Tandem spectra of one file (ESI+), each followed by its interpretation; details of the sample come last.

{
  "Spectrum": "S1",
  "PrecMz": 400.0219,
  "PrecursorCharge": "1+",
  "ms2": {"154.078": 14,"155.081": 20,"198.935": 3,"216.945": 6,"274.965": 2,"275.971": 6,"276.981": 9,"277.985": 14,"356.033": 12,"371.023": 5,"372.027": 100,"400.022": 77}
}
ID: Precursor loses CO to 372.027, CO2 to 356.033. No confident formula. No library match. tR 8.1 min.

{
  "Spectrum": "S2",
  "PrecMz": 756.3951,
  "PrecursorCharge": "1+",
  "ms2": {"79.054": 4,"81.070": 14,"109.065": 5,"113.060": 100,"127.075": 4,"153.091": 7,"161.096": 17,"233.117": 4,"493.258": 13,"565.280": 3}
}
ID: By mass alone: 113.060 C6H9O2+, 81.070 C6H9+. Formula candidates: C41H58NO12+, score 0.52. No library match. tR 6.5 min.

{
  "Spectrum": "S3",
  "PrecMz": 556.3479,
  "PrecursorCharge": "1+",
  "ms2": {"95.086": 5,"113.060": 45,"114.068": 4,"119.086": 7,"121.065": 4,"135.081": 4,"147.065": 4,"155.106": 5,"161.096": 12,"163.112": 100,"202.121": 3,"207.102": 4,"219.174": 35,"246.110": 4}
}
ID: By mass alone: 163.112 C11H15O+, 119.086 C9H11+, 113.060 C6H9O2+. Formula candidates: C29H50NO9+, score 0.78. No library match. tR 6.6 min.

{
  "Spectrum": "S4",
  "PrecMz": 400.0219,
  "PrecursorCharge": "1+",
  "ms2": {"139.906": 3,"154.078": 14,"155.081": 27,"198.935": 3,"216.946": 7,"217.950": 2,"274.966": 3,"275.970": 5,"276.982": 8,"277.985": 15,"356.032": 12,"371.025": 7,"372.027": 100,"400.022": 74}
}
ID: Precursor loses CO to 372.027, CO2 to 356.032. No confident formula. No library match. tR 8.4 min.

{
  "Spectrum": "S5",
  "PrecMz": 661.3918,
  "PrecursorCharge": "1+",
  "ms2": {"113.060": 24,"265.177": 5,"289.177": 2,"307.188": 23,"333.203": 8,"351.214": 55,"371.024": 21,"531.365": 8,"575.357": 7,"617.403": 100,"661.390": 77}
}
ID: Precursor loses CO2 to 617.403. Best ion formula, uncertain: C35H58NaO10+. tR 6.9 min.

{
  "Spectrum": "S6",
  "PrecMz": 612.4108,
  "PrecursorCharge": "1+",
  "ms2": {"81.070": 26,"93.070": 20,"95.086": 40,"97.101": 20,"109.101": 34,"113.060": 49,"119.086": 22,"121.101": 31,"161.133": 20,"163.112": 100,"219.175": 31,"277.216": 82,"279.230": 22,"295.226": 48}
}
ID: Best ion formula, uncertain: C33H58NO9+. tR 7.3 min.

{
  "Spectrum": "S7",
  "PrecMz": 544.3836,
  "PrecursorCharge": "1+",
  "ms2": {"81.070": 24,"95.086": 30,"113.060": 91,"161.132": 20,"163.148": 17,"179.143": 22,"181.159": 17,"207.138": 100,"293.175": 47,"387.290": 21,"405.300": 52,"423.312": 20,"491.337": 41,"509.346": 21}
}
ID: Precursor loses H2O + NH3 to 509.346. Best ion formula, uncertain: C29H54NO8+. tR 6.2 min.

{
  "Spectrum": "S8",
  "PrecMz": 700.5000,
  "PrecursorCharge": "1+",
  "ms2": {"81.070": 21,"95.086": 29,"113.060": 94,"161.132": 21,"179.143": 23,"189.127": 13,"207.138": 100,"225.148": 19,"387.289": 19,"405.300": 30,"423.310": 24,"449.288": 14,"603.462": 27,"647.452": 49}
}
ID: By mass alone: 161.132 C12H17+, 113.060 C6H9O2+, 95.086 C7H11+, 81.070 C6H9+. Formula candidates: C38H70NO10+, score 0.52. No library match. tR 6.8 min.

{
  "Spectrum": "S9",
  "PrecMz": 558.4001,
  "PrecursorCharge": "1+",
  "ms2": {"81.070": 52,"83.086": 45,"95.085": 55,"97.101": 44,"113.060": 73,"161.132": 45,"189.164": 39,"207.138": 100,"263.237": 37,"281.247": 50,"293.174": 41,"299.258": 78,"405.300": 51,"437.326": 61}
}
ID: Best ion formula, uncertain: C30H56NO8+. tR 6.7 min.

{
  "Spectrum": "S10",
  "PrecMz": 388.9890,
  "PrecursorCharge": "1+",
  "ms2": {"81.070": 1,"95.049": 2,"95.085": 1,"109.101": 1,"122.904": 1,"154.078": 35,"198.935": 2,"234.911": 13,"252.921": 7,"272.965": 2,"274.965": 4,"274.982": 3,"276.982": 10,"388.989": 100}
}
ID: Reads as inorganic or metal-containing ion. tR 6.8 min.

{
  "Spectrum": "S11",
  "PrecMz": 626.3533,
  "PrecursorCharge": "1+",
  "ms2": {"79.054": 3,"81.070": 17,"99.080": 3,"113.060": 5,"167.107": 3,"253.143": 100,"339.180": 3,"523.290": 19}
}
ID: By mass alone: 113.060 C6H9O2+, 81.070 C6H9+. Formula candidates: C32H52NO11+, score 0.77. If right, neutral C32H48O11, [M+NH4]+. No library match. tR 6.5 min.

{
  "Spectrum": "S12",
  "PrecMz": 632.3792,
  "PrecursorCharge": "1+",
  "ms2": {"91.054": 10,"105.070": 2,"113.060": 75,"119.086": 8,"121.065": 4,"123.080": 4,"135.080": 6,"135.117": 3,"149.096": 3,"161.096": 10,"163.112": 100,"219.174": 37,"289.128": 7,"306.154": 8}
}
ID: Best ion formula, uncertain: C35H54NO9+. tR 7.0 min.

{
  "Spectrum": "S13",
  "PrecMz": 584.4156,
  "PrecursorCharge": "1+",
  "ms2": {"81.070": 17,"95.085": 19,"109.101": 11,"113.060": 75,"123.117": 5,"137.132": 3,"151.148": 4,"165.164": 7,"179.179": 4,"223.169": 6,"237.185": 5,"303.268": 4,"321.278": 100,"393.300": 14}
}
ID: By mass alone: 165.164 C12H21+, 123.117 C9H15+, 113.060 C6H9O2+, 109.101 C8H13+, 95.085 C7H11+, 81.070 C6H9+. Formula candidates: C32H58NO8+, score 0.79. If right, neutral C32H54O8, [M+NH4]+. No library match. tR 6.7 min.

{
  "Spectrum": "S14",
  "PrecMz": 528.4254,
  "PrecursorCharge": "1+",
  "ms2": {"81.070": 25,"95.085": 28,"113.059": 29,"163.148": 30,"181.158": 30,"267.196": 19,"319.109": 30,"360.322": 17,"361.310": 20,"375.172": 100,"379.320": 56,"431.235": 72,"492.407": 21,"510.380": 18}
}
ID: Best ion formula, uncertain: C30H58NO6+. tR 7.0 min.

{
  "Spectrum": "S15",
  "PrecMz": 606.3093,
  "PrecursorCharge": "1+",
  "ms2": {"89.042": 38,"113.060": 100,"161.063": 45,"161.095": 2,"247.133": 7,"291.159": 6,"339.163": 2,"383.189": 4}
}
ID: By mass alone: 113.060 C6H9O2+. Formula candidates: C32H48NO8S+, score 0.13. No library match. tR 6.2 min.

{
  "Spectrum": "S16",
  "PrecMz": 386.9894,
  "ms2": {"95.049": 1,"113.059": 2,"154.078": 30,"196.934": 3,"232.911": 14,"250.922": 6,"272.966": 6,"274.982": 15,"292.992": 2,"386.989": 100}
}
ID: Reads as inorganic or metal-containing ion. tR 6.8 min.

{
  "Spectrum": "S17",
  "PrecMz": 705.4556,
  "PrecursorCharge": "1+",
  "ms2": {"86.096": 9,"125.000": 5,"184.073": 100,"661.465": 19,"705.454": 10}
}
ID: Precursor loses CO2 to 661.465. By mass alone: 86.096 C5H12N+. No confident formula. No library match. tR 6.8 min.

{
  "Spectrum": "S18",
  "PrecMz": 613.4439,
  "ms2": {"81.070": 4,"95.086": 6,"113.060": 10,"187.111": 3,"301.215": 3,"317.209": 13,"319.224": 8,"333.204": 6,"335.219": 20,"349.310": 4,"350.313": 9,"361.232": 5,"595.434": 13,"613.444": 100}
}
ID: Precursor loses H2O to 595.434. Best ion formula, uncertain: C36H62NaO6+. tR 7.1 min.

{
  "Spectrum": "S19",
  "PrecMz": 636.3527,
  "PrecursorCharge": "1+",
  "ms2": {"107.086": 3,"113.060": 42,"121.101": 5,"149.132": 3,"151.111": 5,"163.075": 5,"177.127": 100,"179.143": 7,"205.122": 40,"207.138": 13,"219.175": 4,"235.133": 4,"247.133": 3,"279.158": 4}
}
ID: Best ion formula, uncertain: C37H50NO8+. Another ion of the same compound would help confirm this. tR 6.6 min.

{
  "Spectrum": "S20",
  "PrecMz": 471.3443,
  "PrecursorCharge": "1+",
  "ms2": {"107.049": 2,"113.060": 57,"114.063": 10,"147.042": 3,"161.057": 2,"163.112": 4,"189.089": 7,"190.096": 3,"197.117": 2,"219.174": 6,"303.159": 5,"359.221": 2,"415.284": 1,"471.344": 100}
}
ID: By mass alone: 163.112 C11H15O+, 113.060 C6H9O2+. No confident formula. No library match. tR 6.8 min.

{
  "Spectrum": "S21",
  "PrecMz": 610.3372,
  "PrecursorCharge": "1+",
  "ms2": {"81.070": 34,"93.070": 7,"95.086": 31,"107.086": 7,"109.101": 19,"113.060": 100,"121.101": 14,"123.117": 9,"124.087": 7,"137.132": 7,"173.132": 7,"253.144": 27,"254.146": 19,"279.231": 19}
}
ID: By mass alone: 124.087 C6H10N3+, 123.117 C9H15+, 121.101 C9H13+, 113.060 C6H9O2+, 109.101 C8H13+, 95.086 C7H11+, 93.070 C7H9+, 81.070 C6H9+. No confident formula. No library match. tR 6.5 min.

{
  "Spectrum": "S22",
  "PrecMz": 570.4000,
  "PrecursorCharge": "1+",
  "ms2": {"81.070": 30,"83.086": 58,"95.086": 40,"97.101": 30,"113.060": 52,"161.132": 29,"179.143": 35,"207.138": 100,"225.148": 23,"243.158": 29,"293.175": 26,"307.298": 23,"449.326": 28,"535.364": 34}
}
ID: Precursor loses H2O + NH3 to 535.364. By mass alone: 161.132 C12H17+, 113.060 C6H9O2+, 97.101 C7H13+, 95.086 C7H11+, 83.086 C6H11+, 81.070 C6H9+. Formula candidates: C31H56NO8+, score 0.82. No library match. tR 7.0 min.

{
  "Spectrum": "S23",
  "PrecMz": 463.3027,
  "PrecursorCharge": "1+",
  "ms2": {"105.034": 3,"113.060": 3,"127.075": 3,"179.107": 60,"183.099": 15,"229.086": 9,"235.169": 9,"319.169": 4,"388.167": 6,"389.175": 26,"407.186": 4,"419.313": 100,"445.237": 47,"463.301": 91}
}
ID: Precursor loses CO2 to 419.313. Best ion formula, uncertain: C25H44NaO6+. Another ion of the same compound would help confirm this. tR 6.4 min.

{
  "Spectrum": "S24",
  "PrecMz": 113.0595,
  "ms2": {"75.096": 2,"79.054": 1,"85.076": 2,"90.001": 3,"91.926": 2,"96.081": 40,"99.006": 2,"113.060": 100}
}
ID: Likely formula C6H8O2 ([M+H]+, ion C6H9O2+). tR 7.6 min.

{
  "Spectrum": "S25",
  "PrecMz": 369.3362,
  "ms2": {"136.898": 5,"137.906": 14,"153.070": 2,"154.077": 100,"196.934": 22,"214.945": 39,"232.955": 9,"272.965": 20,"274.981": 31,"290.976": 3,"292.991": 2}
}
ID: Best ion formula, uncertain: C23H45O3+. A better scan would help confirm this. tR 7.1 min.

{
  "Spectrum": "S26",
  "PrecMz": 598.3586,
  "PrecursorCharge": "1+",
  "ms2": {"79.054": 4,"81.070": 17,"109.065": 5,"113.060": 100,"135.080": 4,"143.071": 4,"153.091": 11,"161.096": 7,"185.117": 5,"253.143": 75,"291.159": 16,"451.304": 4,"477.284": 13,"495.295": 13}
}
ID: Best ion formula, uncertain: C31H52NO10+. tR 6.4 min.

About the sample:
Sample origin: Homo sapiens
Acquired on: Q Exactive
Material: tooth powder
Extract: methanol-water (1:1)
Method: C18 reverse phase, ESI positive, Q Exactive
Clinical group: no disease reported
Project: phase2 1000 teeth
MassIVE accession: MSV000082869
